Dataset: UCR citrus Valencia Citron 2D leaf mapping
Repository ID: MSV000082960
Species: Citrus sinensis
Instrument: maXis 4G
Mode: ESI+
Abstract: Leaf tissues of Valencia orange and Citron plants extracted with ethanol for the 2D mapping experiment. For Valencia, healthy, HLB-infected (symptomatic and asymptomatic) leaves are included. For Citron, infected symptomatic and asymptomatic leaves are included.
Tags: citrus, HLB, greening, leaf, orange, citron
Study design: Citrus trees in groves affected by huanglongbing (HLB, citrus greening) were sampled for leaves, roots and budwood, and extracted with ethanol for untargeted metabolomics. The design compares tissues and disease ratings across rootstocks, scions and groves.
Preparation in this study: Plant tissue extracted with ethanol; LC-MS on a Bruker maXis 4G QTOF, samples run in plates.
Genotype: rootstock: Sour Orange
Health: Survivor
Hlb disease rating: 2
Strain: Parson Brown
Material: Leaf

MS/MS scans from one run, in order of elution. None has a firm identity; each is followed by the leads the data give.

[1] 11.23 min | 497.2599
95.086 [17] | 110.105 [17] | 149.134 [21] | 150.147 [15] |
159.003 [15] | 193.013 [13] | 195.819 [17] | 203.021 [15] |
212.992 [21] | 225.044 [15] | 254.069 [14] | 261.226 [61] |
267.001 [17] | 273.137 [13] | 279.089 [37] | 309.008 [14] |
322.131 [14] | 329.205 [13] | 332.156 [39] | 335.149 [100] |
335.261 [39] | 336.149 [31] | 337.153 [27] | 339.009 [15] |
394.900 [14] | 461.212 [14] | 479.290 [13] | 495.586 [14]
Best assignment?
Fragments with one fitting formula: 95.086 C7H11+.

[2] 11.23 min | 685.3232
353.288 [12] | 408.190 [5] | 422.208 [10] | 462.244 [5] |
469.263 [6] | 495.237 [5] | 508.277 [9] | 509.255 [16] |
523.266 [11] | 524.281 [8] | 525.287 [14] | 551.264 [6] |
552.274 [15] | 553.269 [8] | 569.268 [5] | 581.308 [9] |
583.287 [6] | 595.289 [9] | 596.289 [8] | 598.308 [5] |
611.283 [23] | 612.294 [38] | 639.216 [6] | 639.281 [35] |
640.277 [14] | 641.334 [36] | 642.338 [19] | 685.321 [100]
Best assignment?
Precursor loses CO2 to 641.334, C2H6O to 639.281, C6H10O5 to 523.266.

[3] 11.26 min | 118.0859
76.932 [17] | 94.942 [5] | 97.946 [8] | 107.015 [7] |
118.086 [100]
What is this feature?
Ion formula probably C5H12NO2+.

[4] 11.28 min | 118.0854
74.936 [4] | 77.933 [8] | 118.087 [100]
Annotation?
Ion formula probably C5H12NO2+. This scan alone may not settle the call.

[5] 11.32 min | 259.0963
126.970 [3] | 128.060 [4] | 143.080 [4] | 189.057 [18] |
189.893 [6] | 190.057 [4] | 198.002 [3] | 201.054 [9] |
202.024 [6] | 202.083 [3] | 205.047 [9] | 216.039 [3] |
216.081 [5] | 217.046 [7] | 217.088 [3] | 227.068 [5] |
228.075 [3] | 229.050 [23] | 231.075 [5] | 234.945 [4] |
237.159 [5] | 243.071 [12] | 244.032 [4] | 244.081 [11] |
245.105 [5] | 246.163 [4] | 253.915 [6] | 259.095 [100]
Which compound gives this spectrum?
C15H15O4+; most likely C15H14O4 as [M+H]+. No structure assigned.

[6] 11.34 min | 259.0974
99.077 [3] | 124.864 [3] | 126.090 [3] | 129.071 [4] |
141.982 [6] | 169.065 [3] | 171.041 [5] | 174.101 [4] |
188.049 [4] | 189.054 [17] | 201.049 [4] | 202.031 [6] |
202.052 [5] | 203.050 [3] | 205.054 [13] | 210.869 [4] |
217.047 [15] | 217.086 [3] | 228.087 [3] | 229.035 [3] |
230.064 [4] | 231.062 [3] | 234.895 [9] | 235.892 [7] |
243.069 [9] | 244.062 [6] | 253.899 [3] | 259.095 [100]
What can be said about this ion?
Ion formula probably C15H15O4+.

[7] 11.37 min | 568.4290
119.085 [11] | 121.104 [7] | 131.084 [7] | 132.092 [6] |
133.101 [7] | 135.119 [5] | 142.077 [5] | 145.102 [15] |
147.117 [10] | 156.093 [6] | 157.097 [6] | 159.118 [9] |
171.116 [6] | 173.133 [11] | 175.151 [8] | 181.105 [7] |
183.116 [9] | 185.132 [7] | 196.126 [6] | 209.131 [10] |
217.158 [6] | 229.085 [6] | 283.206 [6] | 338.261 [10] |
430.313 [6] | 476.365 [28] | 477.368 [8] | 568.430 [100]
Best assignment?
Fragments with one fitting formula: 173.133 C13H17+, 147.117 C11H15+, 133.101 C10H13+.

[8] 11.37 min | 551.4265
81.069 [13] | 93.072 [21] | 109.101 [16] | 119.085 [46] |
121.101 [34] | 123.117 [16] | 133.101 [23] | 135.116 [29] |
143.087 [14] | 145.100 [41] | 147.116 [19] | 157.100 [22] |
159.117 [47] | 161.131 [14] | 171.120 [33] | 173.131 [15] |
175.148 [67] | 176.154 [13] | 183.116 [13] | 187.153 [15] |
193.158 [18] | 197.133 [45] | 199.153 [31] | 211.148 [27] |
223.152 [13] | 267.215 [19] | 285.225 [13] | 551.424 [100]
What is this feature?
Ion formula probably C40H55O+.
Candidates for C40H56O2 [M+H-H2O]+, with the chance of each: 25% Lutein, CC(C=CC=C(C)C=CC1=C(C)CC(O)CC1(C)C)=CC=CC=C(C)C=CC=C(C)C=CC1C(C)=CC(O)CC1(C)C; 75% other
Annotated peaks: 551.424 precursor; 211.148 C16H19+; 197.133 C15H17+; 193.158 C13H21O+; 183.116 C14H15+; 175.148 C13H19+; 173.131 C13H17+; 159.117 C12H15+; 157.100 C12H13+; 147.116 C11H15+; 145.100 C11H13+; 143.087 C11H11+; 135.116 C10H15+; 133.101 C10H13+; 123.117 C9H15+; 121.101 C9H13+; 119.085 C9H11+; 109.101 C8H13+; 81.069 C6H9+

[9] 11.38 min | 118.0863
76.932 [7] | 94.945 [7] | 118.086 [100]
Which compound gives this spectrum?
Ion formula probably C5H12NO2+.

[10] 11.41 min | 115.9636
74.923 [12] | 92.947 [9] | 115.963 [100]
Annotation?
Reads as inorganic or metal-containing ion. This scan alone may not settle the call.

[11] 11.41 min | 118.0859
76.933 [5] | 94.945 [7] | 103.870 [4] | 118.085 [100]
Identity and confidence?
Ion formula probably C5H12NO2+.

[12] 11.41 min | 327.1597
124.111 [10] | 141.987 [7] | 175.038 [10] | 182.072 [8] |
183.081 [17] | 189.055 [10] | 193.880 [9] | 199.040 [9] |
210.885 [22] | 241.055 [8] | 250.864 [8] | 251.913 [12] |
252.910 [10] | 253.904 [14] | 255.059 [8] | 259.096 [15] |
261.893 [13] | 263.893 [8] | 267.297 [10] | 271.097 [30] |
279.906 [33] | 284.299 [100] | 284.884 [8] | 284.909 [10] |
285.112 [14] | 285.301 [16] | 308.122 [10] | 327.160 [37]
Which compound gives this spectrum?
Ion formula probably C20H23O4+. This scan alone may not settle the call. Much of the strong signal is not assigned to this ion.

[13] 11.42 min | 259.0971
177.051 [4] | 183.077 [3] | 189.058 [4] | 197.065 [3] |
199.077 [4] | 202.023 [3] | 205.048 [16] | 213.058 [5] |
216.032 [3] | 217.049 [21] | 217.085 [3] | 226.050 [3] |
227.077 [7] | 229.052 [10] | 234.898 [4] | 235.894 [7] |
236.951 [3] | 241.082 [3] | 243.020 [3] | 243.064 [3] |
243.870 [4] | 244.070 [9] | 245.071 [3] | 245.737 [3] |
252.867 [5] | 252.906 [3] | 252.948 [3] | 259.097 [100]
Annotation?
C15H15O4+; most likely C15H14O4 as [M+H]+. No structure assigned.

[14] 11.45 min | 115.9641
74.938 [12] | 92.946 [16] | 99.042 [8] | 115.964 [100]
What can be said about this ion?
Reads as inorganic or metal-containing ion. This scan alone may not settle the call.

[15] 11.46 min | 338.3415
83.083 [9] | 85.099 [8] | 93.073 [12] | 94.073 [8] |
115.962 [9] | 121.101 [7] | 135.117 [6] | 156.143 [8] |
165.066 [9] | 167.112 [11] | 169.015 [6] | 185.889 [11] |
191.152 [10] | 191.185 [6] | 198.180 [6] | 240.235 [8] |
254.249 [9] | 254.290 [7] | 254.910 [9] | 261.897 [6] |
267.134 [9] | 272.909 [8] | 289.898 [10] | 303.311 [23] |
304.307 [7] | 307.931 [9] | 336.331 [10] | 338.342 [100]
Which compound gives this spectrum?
Composition C22H44NO+; not identified further. This scan alone may not settle the call.
